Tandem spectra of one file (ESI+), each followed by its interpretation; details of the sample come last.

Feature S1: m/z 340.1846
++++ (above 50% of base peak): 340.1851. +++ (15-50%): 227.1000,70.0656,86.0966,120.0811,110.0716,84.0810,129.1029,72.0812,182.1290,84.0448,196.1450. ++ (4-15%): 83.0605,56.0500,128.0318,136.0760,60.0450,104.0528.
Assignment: C14H27N3NaO5+; most likely C14H27N3O5 as [M+Na]+. No structure assigned. Confidence 0.74. RT = 1.6 min.
Peak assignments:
m/z 56.0500 C3H6N+
m/z 60.0450 C2H6NO+
m/z 70.0656 C4H8N+
m/z 72.0812 C4H10N+
m/z 83.0605 C4H7N2+
m/z 84.0448 C4H6NO+
m/z 84.0810 C5H10N+
m/z 86.0966 C5H12N+
m/z 110.0716 C5H8N3+
m/z 120.0811 C8H10N+
m/z 128.0318 C3H7NNaO3+
m/z 136.0760 C8H10NO+
m/z 182.1290 C9H16N3O+
m/z 196.1450 C10H18N3O+
m/z 227.1000 C8H16N2NaO4+
m/z 340.1851 C14H27N3NaO5+ precursor

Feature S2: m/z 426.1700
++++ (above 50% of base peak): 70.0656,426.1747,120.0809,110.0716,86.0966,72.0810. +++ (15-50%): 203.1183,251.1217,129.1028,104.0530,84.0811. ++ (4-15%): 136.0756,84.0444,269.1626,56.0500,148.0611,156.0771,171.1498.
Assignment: By mass alone: 171.1498 C9H19N2O+, 156.0771 C6H10N3O2+, 136.0756 C8H10NO+, 120.0809 C8H10N+, 110.0716 C5H8N3+, 86.0966 C5H12N+, 84.0811 C5H10N+, 84.0444 C4H6NO+, 72.0810 C4H10N+, 70.0656 C4H8N+, 56.0500 C3H6N+. Commonly read as 120.0809 (phenylalanine immonium), 110.0716 (histidine immonium), 86.0966 (leucine or isoleucine immonium), though other structures fit. Ranked ion formulas (unconfirmed): C19H28N3O6S+, score 0.33. RT = 1.8 min

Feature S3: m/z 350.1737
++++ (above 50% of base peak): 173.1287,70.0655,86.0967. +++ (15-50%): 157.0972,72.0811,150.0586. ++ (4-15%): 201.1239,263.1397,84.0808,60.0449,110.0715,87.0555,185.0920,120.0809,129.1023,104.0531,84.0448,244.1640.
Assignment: C14H28N3O5S+; most likely C14H27N3O5S as [M+H]+. No structure assigned. Likely class: Carboxylic acids and derivatives. Confidence 0.99. RT = 1.8 min.
Ranked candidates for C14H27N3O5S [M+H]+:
Ser-Ile-Met, CCC(C)C(NC(=O)C(N)CO)C(=O)NC(CCSC)C(=O)O (30%)
Ser-Leu-Met, CSCCC(NC(=O)C(CC(C)C)NC(=O)C(N)CO)C(=O)O (16%)
something else (54%)
Peak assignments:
m/z 60.0449 C2H6NO+
m/z 70.0655 C4H8N+
m/z 72.0811 C4H10N+
m/z 84.0448 C4H6NO+
m/z 84.0808 C5H10N+
m/z 86.0967 C5H12N+
m/z 87.0555 C3H7N2O+
m/z 104.0531 C4H10NS+
m/z 110.0715 C5H8N3+
m/z 120.0809 C8H10N+
m/z 150.0586 C5H12NO2S+
m/z 157.0972 C7H13N2O2+
m/z 173.1287 C8H17N2O2+
m/z 185.0920 C8H13N2O3+
m/z 201.1239 C9H17N2O3+
m/z 263.1397 C14H19N2O3+ (H9NO2S lost)

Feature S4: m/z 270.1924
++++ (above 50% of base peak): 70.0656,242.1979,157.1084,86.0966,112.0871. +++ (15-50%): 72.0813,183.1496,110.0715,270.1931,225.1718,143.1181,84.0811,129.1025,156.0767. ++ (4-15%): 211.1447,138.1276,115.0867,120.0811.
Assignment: Tentatively cyclo(L-Leu-Arg), CC(C)CC1NC(=O)C(CCCNC(=N)N)NC1=O or a related isomer (C12H23N5O2, [M+H]+). Confidence 0.52. RT = 1.5 min.
Ranked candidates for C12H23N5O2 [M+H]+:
cyclo(L-Leu-Arg), CC(C)CC1NC(=O)C(CCCNC(=N)N)NC1=O (52%)
CCC(C)C1NC(=O)C(CCCNC(=N)N)NC1=O (in silico) (5%)
something else (43%)
Peak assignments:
m/z 70.0656 C4H8N+
m/z 72.0813 C4H10N+
m/z 84.0811 C5H10N+
m/z 86.0966 C5H12N+
m/z 110.0715 C5H8N3+
m/z 112.0871 C5H10N3+
m/z 115.0867 C5H11N2O+
m/z 120.0811 C8H10N+
m/z 138.1276 C9H16N+
m/z 143.1181 C7H15N2O+
m/z 156.0767 C6H10N3O2+
m/z 157.1084 C6H13N4O+
m/z 183.1496 C10H19N2O+ (C2H5N3O lost)
m/z 211.1447 C11H19N2O2+ (CH5N3 lost)
m/z 225.1718 C11H21N4O+ (CH3NO lost)
m/z 242.1979 C11H24N5O+ (CO lost)
m/z 270.1931 C12H24N5O2+ precursor

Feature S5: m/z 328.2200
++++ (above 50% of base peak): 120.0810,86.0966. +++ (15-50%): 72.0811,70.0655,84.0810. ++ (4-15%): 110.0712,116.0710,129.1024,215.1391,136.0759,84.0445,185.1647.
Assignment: By mass alone: 120.0810 C8H10N+, 116.0710 C5H10NO2+, 110.0712 C5H8N3+, 86.0966 C5H12N+, 84.0810 C5H10N+, 84.0445 C4H6NO+, 72.0811 C4H10N+, 70.0655 C4H8N+. Commonly read as 120.0810 (phenylalanine immonium), 86.0966 (leucine or isoleucine immonium), 84.0810 (lysine or pipecolate immonium), though other structures fit. RT = 1.8 min

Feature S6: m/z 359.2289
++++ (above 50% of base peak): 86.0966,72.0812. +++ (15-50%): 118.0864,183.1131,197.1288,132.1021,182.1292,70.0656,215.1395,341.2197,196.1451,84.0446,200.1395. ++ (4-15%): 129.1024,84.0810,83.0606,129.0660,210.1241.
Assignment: Tentatively Gln-Val-Leu, CC(C)CC(NC(=O)C(NC(=O)C(N)CCC(N)=O)C(C)C)C(=O)O or a related isomer (C16H30N4O5, [M+H]+). Confidence 0.51. RT = 1.5 min.
Ranked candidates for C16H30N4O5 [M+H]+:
Gln-Val-Leu, CC(C)CC(NC(=O)C(NC(=O)C(N)CCC(N)=O)C(C)C)C(=O)O (33%)
Gln-Val-Ile, CCC(C)C(NC(=O)C(NC(=O)C(N)CCC(N)=O)C(C)C)C(=O)O (12%)
something else (55%)
Peak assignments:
m/z 70.0656 C4H8N+
m/z 72.0812 C4H10N+
m/z 83.0606 C4H7N2+
m/z 84.0446 C4H6NO+
m/z 84.0810 C5H10N+
m/z 86.0966 C5H12N+
m/z 118.0864 C5H12NO2+
m/z 129.0660 C5H9N2O2+
m/z 132.1021 C6H14NO2+
m/z 182.1292 C9H16N3O+
m/z 183.1131 C9H15N2O2+
m/z 196.1451 C10H18N3O+
m/z 197.1288 C10H17N2O2+
m/z 200.1395 C9H18N3O2+
m/z 210.1241 C10H16N3O2+
m/z 215.1395 C10H19N2O3+
m/z 341.2197 C16H29N4O4+ (H2O lost)

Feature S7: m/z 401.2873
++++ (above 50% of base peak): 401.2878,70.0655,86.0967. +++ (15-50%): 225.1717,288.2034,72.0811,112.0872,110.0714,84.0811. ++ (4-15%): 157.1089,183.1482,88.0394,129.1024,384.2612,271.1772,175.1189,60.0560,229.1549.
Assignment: C18H37N6O4+; most likely C18H36N6O4 as [M+H]+. No structure assigned. Likely class: Polypeptides. Confidence 0.96. RT = 1.5 min.
Ranked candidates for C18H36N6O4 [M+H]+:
Arg-Ile-Ile, CCC(C)C(NC(=O)C(NC(=O)C(N)CCCN=C(N)N)C(C)CC)C(=O)O (8%)
Arg-Ile-Leu, CCC(C)C(NC(=O)C(N)CCCN=C(N)N)C(=O)NC(CC(C)C)C(=O)O (4%)
Arg-Leu-Ile, CCC(C)C(NC(=O)C(CC(C)C)NC(=O)C(N)CCCN=C(N)N)C(=O)O (4%)
something else (84%)
Peak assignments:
m/z 70.0655 C4H8N+
m/z 72.0811 C4H10N+
m/z 84.0811 C5H10N+
m/z 86.0967 C5H12N+
m/z 88.0394 C3H6NO2+
m/z 110.0714 C5H8N3+
m/z 112.0872 C5H10N3+
m/z 157.1089 C6H13N4O+
m/z 175.1189 C6H15N4O2+
m/z 225.1717 C11H21N4O+
m/z 229.1549 C11H21N2O3+
m/z 271.1772 C12H23N4O3+
m/z 288.2034 C12H26N5O3+
m/z 384.2612 C18H34N5O4+ (NH3 lost)
m/z 401.2878 C18H37N6O4+ precursor

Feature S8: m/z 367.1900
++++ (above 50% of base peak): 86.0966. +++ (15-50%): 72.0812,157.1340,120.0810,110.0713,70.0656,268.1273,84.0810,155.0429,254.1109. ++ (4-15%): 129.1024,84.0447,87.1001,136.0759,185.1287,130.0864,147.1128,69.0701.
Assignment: By mass alone: 157.1340 C8H17N2O+, 147.1128 C6H15N2O2+, 136.0759 C8H10NO+, 130.0864 C6H12NO2+, 120.0810 C8H10N+, 110.0713 C5H8N3+, 86.0966 C5H12N+, 84.0810 C5H10N+, 84.0447 C4H6NO+, 72.0812 C4H10N+, 70.0656 C4H8N+, 69.0701 C5H9+. Commonly read as 120.0810 (phenylalanine immonium), 110.0713 (histidine immonium), 86.0966 (leucine or isoleucine immonium), though other structures fit. RT = 1.7 min

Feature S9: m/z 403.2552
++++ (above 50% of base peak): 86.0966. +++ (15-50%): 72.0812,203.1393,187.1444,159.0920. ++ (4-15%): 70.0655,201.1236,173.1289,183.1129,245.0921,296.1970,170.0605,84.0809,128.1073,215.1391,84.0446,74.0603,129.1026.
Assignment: C18H35N4O6+; most likely C18H34N4O6 as [M+H]+. No structure assigned. Confidence 0.88. RT = 1.7 min.
Peak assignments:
m/z 70.0655 C4H8N+
m/z 72.0812 C4H10N+
m/z 74.0603 C3H8NO+
m/z 84.0446 C4H6NO+
m/z 84.0809 C5H10N+
m/z 86.0966 C5H12N+
m/z 128.1073 C7H14NO+
m/z 159.0920 C10H11N2+
m/z 170.0605 C11H8NO+
m/z 173.1289 C8H17N2O2+
m/z 183.1129 C9H15N2O2+
m/z 187.1444 C9H19N2O2+
m/z 201.1236 C9H17N2O3+
m/z 203.1393 C9H19N2O3+
m/z 215.1391 C10H19N2O3+
m/z 296.1970 C15H26N3O3+

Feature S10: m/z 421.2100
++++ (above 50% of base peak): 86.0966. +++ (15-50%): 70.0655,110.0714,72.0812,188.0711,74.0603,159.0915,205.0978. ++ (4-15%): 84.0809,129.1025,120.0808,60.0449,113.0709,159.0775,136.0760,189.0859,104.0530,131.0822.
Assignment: Best ion formula, uncertain: C17H33N4O6S+. Confidence 0.55. RT = 1.6 min.
Peak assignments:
m/z 60.0449 C2H6NO+
m/z 70.0655 C4H8N+
m/z 72.0812 C4H10N+
m/z 74.0603 C3H8NO+
m/z 84.0809 C5H10N+
m/z 86.0966 C5H12N+
m/z 104.0530 C4H10NS+
m/z 110.0714 C5H8N3+
m/z 113.0709 C5H9N2O+
m/z 120.0808 C8H10N+
m/z 131.0822 C5H11N2O2+
m/z 136.0760 C8H10NO+
m/z 159.0775 C6H11N2O3+
m/z 159.0915 C10H11N2+
m/z 188.0711 C11H10NO2+
m/z 205.0978 C11H13N2O2+

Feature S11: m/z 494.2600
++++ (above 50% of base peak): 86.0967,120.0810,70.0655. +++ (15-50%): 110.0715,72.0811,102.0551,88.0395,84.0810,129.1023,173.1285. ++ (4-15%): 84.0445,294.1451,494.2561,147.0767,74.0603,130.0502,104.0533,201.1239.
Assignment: By mass alone: 173.1285 C8H17N2O2+, 147.0767 C5H11N2O3+, 130.0502 C5H8NO3+, 120.0810 C8H10N+, 110.0715 C5H8N3+, 102.0551 C4H8NO2+, 88.0395 C3H6NO2+, 86.0967 C5H12N+, 84.0810 C5H10N+, 84.0445 C4H6NO+, 74.0603 C3H8NO+, 72.0811 C4H10N+, 70.0655 C4H8N+. Commonly read as 120.0810 (phenylalanine immonium), 110.0715 (histidine immonium), 86.0967 (leucine or isoleucine immonium), though other structures fit. RT = 1.7 min

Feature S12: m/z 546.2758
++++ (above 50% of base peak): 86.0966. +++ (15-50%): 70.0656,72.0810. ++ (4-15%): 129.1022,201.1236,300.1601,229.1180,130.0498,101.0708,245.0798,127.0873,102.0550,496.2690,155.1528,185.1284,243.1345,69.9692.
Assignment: By mass alone: 130.0498 C5H8NO3+, 127.0873 C6H11N2O+, 102.0550 C4H8NO2+, 101.0708 C4H9N2O+, 86.0966 C5H12N+, 72.0810 C4H10N+, 70.0656 C4H8N+. Commonly read as 86.0966 (leucine or isoleucine immonium), 70.0656 (proline immonium), though other structures fit. RT = 1.6 min

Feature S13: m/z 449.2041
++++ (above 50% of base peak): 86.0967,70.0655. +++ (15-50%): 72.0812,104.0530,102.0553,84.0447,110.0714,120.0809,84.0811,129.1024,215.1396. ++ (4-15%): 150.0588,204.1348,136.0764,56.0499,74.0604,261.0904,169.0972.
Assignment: By mass alone: 136.0764 C8H10NO+, 120.0809 C8H10N+, 110.0714 C5H8N3+, 102.0553 C4H8NO2+, 86.0967 C5H12N+, 84.0811 C5H10N+, 84.0447 C4H6NO+, 74.0604 C3H8NO+, 72.0812 C4H10N+, 70.0655 C4H8N+, 56.0499 C3H6N+. Commonly read as 120.0809 (phenylalanine immonium), 110.0714 (histidine immonium), 86.0967 (leucine or isoleucine immonium), though other structures fit. RT = 1.6 min

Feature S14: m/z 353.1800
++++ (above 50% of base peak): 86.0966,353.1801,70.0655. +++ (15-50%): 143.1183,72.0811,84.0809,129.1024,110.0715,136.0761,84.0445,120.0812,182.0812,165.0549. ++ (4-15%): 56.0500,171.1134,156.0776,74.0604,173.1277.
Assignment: By mass alone: 171.1134 C8H15N2O2+, 143.1183 C7H15N2O+, 136.0761 C8H10NO+, 120.0812 C8H10N+, 110.0715 C5H8N3+, 86.0966 C5H12N+, 84.0809 C5H10N+, 84.0445 C4H6NO+, 74.0604 C3H8NO+, 72.0811 C4H10N+, 70.0655 C4H8N+, 56.0500 C3H6N+. Commonly read as 136.0761 (tyrosine immonium), 120.0812 (phenylalanine immonium), 110.0715 (histidine immonium), though other structures fit. RT = 1.8 min

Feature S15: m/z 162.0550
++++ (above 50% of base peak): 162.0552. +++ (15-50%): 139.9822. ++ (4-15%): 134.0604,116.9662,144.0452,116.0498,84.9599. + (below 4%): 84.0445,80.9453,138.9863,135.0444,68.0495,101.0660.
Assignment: C9H8NO2+; most likely C9H7NO2 as [M+H]+. No structure assigned. RT = 1.7 min

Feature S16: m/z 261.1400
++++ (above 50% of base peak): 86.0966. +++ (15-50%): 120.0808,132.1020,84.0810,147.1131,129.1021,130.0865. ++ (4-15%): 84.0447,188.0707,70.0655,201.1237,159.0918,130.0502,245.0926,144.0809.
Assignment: By mass alone: 147.1131 C6H15N2O2+, 132.1020 C6H14NO2+, 130.0865 C6H12NO2+, 120.0808 C8H10N+, 86.0966 C5H12N+, 84.0810 C5H10N+, 84.0447 C4H6NO+, 70.0655 C4H8N+. Commonly read as 120.0808 (phenylalanine immonium), 86.0966 (leucine or isoleucine immonium), 84.0810 (lysine or pipecolate immonium), though other structures fit. RT = 1.5 min

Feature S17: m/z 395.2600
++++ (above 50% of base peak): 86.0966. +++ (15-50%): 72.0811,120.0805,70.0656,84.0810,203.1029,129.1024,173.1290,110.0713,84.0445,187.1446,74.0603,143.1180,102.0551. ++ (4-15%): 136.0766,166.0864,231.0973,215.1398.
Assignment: By mass alone: 173.1290 C8H17N2O2+, 143.1180 C7H15N2O+, 120.0805 C8H10N+, 110.0713 C5H8N3+, 102.0551 C4H8NO2+, 86.0966 C5H12N+, 84.0810 C5H10N+, 84.0445 C4H6NO+, 74.0603 C3H8NO+, 72.0811 C4H10N+, 70.0656 C4H8N+. Commonly read as 120.0805 (phenylalanine immonium), 110.0713 (histidine immonium), 86.0966 (leucine or isoleucine immonium), though other structures fit. RT = 1.5 min

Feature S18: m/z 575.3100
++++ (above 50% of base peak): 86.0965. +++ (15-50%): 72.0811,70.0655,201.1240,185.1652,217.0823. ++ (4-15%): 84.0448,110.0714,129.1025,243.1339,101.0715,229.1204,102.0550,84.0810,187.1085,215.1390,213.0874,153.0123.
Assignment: By mass alone: 110.0714 C5H8N3+, 102.0550 C4H8NO2+, 101.0715 C4H9N2O+, 86.0965 C5H12N+, 84.0810 C5H10N+, 84.0448 C4H6NO+, 72.0811 C4H10N+, 70.0655 C4H8N+. Commonly read as 86.0965 (leucine or isoleucine immonium), 70.0655 (proline immonium), though other structures fit. RT = 1.7 min

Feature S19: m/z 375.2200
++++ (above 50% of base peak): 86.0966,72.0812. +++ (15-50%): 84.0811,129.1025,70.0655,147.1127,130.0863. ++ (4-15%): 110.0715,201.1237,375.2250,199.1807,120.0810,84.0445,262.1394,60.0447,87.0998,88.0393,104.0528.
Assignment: By mass alone: 147.1127 C6H15N2O2+, 130.0863 C6H12NO2+, 120.0810 C8H10N+, 110.0715 C5H8N3+, 86.0966 C5H12N+, 84.0811 C5H10N+, 84.0445 C4H6NO+, 72.0812 C4H10N+, 70.0655 C4H8N+, 60.0447 C2H6NO+. Commonly read as 86.0966 (leucine or isoleucine immonium), 84.0811 (lysine or pipecolate immonium), 70.0655 (proline immonium), though other structures fit. RT = 1.8 min

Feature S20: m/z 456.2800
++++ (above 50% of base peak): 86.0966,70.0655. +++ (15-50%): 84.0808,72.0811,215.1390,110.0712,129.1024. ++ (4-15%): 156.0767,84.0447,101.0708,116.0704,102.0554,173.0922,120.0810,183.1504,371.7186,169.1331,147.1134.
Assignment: Best ion formula, uncertain: C21H38N5O6+. Confidence 0.67. RT = 1.7 min.
Peak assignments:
m/z 70.0655 C4H8N+
m/z 72.0811 C4H10N+
m/z 84.0447 C4H6NO+
m/z 84.0808 C5H10N+
m/z 86.0966 C5H12N+
m/z 101.0708 C4H9N2O+
m/z 102.0554 C4H8NO2+
m/z 110.0712 C5H8N3+
m/z 116.0704 C5H10NO2+
m/z 120.0810 C8H10N+
m/z 147.1134 C6H15N2O2+
m/z 156.0767 C6H10N3O2+
m/z 169.1331 C9H17N2O+
m/z 173.0922 C7H13N2O3+
m/z 183.1504 C10H19N2O+
m/z 215.1390 C10H19N2O3+

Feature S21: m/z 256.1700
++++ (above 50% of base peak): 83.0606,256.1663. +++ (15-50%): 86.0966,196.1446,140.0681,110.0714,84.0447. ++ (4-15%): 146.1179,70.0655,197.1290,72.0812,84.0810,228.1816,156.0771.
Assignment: By mass alone: 86.0966 C5H12N+, 84.0810 C5H10N+, 84.0447 C4H6NO+, 72.0812 C4H10N+, 70.0655 C4H8N+. Commonly read as 86.0966 (leucine or isoleucine immonium), 84.0447 (glutamate or glutamine fragment), though other structures fit. RT = 1.5 min

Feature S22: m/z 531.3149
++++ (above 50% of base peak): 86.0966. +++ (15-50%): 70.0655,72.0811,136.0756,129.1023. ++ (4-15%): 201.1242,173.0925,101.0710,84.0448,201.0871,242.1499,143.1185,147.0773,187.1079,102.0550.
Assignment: C23H43N6O8+; most likely C23H42N6O8 as [M+H]+. No structure assigned. Another ion of the same compound would help confirm this. Confidence 0.89. RT = 1.6 min.
Peak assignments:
m/z 70.0655 C4H8N+
m/z 72.0811 C4H10N+
m/z 84.0448 C4H6NO+
m/z 86.0966 C5H12N+
m/z 101.0710 C4H9N2O+
m/z 102.0550 C4H8NO2+
m/z 136.0756 C8H10NO+
m/z 143.1185 C7H15N2O+
m/z 147.0773 C5H11N2O3+
m/z 173.0925 C7H13N2O3+
m/z 187.1079 C8H15N2O3+
m/z 201.0871 C8H13N2O4+
m/z 201.1242 C9H17N2O3+
m/z 242.1499 C11H20N3O3+

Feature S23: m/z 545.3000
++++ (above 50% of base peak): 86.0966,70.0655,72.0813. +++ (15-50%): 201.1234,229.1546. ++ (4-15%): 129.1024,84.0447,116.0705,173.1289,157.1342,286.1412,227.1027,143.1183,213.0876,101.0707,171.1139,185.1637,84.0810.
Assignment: By mass alone: 173.1289 C8H17N2O2+, 157.1342 C8H17N2O+, 143.1183 C7H15N2O+, 116.0705 C5H10NO2+, 101.0707 C4H9N2O+, 86.0966 C5H12N+, 84.0810 C5H10N+, 84.0447 C4H6NO+, 72.0813 C4H10N+, 70.0655 C4H8N+. Commonly read as 86.0966 (leucine or isoleucine immonium), 70.0655 (proline immonium), though other structures fit. RT = 1.6 min

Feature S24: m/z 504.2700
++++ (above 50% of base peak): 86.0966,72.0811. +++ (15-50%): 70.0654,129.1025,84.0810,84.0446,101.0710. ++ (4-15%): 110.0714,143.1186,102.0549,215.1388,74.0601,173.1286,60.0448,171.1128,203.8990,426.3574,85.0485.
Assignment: By mass alone: 173.1286 C8H17N2O2+, 143.1186 C7H15N2O+, 110.0714 C5H8N3+, 102.0549 C4H8NO2+, 101.0710 C4H9N2O+, 86.0966 C5H12N+, 84.0810 C5H10N+, 84.0446 C4H6NO+, 74.0601 C3H8NO+, 72.0811 C4H10N+, 70.0654 C4H8N+, 60.0448 C2H6NO+. Commonly read as 86.0966 (leucine or isoleucine immonium), 84.0810 (lysine or pipecolate immonium), 84.0446 (glutamate or glutamine fragment), though other structures fit. Ranked ion formulas (unconfirmed): C26H38N3O7+, score 0.33. RT = 1.6 min

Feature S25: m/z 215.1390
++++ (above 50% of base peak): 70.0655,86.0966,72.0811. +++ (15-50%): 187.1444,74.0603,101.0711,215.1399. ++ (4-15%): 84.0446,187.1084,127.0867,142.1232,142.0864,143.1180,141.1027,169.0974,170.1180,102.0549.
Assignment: C10H19N2O3+; most likely C10H18N2O3 as [M+H]+. No structure assigned. Confidence 0.87. RT = 1.8 min.
Ranked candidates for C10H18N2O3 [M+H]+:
CC(C)CC1NC(=O)C(C(C)O)NC1=O (12%)
3-butan-2-yl-6-(1-hydroxyethyl)piperazine-2,5-dione, CCC(C)C1NC(=O)C(C(C)O)NC1=O (in silico) (5%)
something else (83%)
Peak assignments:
m/z 70.0655 C4H8N+
m/z 72.0811 C4H10N+
m/z 74.0603 C3H8NO+
m/z 84.0446 C4H6NO+
m/z 86.0966 C5H12N+
m/z 101.0711 C4H9N2O+
m/z 102.0549 C4H8NO2+
m/z 127.0867 C6H11N2O+ (C4H8O2 lost)
m/z 141.1027 C7H13N2O+ (C3H6O2 lost)
m/z 142.0864 C7H12NO2+ (C3H7NO lost)
m/z 142.1232 C8H16NO+ (C2H3NO2 lost)
m/z 143.1180 C7H15N2O+ (C3H4O2 lost)
m/z 169.0974 C8H13N2O2+ (C2H6O lost)
m/z 170.1180 C9H16NO2+ (CH3NO lost)
m/z 187.1084 C8H15N2O3+ (C2H4 lost)
m/z 187.1444 C9H19N2O2+ (CO lost)
m/z 215.1399 C10H19N2O3+ precursor

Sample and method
Sample origin: Mus musculus
Instrument: Q Exactive
Preparation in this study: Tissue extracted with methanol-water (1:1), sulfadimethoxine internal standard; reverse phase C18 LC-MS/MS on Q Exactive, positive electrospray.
Extract: methanol-water (1:1)
Method: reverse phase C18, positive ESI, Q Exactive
Dataset: ABX 3D Mouse Plates 1-16
